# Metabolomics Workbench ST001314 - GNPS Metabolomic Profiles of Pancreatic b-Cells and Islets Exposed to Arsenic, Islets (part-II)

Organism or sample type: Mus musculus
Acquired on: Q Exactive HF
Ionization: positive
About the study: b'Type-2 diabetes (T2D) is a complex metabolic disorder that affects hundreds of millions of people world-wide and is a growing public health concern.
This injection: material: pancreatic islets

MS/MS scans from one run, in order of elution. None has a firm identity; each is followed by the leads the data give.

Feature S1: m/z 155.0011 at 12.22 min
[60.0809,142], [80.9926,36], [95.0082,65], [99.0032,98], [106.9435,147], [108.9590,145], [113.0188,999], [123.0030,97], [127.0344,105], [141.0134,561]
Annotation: Losses from the precursor: C2H6O to 108.9590. No formula scored well. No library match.

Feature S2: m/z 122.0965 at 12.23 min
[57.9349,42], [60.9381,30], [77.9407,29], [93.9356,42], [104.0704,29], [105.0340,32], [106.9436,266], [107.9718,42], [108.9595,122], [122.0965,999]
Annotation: Best ion formula, uncertain: C8H12N+. This spectrum alone may not be enough to confirm it.

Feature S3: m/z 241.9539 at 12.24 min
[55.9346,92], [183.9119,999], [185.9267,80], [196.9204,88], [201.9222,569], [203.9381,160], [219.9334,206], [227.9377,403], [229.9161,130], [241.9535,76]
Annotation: Reads as inorganic or metal-containing ion. (p = 0.80)

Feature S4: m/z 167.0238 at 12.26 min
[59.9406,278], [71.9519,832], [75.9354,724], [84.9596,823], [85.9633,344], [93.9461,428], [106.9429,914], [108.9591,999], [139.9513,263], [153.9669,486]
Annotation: Reads as inorganic or metal-containing ion. (p = 0.80)

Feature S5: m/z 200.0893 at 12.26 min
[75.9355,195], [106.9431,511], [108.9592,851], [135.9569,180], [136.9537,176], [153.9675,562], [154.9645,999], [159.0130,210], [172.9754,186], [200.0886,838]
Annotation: Reads as inorganic or metal-containing ion. (p = 0.80)

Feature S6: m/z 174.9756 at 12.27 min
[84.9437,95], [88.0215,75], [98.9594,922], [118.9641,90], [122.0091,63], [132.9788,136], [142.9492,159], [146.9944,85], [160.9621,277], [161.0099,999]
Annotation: Reads as inorganic or metal-containing ion. (p = 0.80)

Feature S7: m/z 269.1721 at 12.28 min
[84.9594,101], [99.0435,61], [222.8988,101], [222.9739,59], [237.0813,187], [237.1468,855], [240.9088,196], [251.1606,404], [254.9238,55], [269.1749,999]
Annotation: Losses from the precursor: H2O to 251.1606, CH4O to 237.1468. No formula scored well. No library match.

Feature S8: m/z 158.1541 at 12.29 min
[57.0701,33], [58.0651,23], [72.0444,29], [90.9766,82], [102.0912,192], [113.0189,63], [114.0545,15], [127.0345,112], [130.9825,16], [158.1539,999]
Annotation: Best ion formula, uncertain: C9H20NO+. (p = 0.67).
Peak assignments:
57.0701 = C4H9+
58.0651 = C3H8N+
72.0444 = C3H6NO+ (C6H14 lost)
102.0912 = C5H12NO+ (C4H8 lost)
158.1539 = C9H20NO+ precursor

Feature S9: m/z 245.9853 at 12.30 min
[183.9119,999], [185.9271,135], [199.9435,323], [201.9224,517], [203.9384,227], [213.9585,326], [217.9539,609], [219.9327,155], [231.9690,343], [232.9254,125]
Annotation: Reads as inorganic or metal-containing ion. (p = 0.80)

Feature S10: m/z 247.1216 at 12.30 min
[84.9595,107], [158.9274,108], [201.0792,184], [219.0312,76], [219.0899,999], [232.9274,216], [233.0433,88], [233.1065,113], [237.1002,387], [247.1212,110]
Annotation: Losses from the precursor: C2H4 to 219.0899, C2H6O to 201.0792. No formula scored well. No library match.

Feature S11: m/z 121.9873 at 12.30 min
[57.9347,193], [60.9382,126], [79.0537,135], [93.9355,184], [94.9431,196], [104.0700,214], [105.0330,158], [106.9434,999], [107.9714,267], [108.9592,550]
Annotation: Reads as inorganic or metal-containing ion. (p = 0.80)

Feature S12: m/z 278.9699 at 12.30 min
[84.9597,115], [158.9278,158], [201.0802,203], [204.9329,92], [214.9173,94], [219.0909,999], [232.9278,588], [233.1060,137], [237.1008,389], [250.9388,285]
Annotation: Reads as inorganic or metal-containing ion. A better scan would help confirm this. (p = 0.78)

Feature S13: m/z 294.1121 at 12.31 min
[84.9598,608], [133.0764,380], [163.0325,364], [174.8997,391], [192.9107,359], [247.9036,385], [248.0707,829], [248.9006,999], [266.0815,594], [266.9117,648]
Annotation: Likely iron adduct ion: FeC11H26O5+. A better scan would help confirm this. (p = 0.82)

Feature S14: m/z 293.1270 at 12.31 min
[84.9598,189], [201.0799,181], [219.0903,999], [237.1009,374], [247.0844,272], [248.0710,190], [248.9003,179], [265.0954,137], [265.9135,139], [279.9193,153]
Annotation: Losses from the precursor: C2H4 to 265.0954, C2H6O to 247.0844. No formula scored well. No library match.

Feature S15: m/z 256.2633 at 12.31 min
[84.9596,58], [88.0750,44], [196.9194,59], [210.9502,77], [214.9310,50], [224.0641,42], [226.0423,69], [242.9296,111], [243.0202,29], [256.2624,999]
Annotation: Best ion formula, uncertain: C16H34NO+. This spectrum alone may not be enough to confirm it.
